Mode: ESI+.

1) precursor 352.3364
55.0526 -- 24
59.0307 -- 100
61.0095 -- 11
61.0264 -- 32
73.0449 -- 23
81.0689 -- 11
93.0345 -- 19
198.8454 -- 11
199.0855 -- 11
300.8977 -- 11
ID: Small ions: 81.0689 C6H9+. Eluted at 4.3 min.

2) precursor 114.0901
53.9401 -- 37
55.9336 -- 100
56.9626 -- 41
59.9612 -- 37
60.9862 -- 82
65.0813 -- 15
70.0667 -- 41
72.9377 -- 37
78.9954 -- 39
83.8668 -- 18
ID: Reads as inorganic or metal-containing ion. Eluted at 4.3 min.

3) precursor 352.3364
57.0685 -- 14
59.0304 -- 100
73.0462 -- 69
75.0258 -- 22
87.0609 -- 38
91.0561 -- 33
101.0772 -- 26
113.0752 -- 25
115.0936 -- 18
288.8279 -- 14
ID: Small ions: 57.0685 C4H9+. Eluted at 4.3 min.

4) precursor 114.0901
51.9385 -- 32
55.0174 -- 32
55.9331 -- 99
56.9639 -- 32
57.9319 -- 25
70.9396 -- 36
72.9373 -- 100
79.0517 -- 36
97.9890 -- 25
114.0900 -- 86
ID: Ion formula probably C6H12NO+. Much of the strong signal is not assigned to this ion. Eluted at 4.3 min.

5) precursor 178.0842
56.9654 -- 23
65.0384 -- 25 "C5H5+"
82.9585 -- 9
92.0564 -- 9
107.0671 -- 10
116.0485 -- 14 "C8H6N+ (loss of C2H6O2)"
120.0636 -- 9
134.0580 -- 100 "C8H8NO+ (loss of C2H4O)"
135.0660 -- 30 "C8H9NO+•"
162.0523 -- 15
ID: Likely formula C10H11NO2 ([M+H]+, ion C10H12NO2+). Eluted at 4.3 min.
Chance of each structure for C10H11NO2 [M+H]+: 6-methoxy-3,4-dihydroisoquinolin-7-ol, COc1cc2c(cc1O)C=NCC2 (13%) | 4,5-dimethyl-1,4-benzoxazin-3-one, Cc1cccc2c1N(C)C(=O)CO2 (4%) | none of these (83%)

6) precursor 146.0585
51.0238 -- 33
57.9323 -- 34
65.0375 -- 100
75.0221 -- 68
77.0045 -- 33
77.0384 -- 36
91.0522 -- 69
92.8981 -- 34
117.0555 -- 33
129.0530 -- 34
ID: Ion formula C9H8NO+; adduct and structure open. Much of the strong signal is not assigned to this ion. Eluted at 4.2 min.

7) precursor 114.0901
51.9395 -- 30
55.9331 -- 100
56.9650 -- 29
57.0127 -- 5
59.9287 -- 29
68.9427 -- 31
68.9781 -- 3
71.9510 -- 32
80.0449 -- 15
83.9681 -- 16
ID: Ion formula C6H12NO+; adduct and structure open. This scan alone may not settle the call. Much of the strong signal is not assigned to this ion. Eluted at 4.2 min.

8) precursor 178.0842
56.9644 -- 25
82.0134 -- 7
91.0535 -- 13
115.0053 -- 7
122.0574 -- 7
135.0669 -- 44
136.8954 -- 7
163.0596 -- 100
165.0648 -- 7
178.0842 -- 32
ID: Ion formula probably C10H12NO2+. Much of the strong signal is not assigned to this ion. Eluted at 4.3 min.

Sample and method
Organism or sample type: Brachypodium distachyon
MS platform: 6520 Quadrupole Time-of-Flight LC/MS
Material: plant growth solution
Strain: Bd21 and SBW25
Dataset: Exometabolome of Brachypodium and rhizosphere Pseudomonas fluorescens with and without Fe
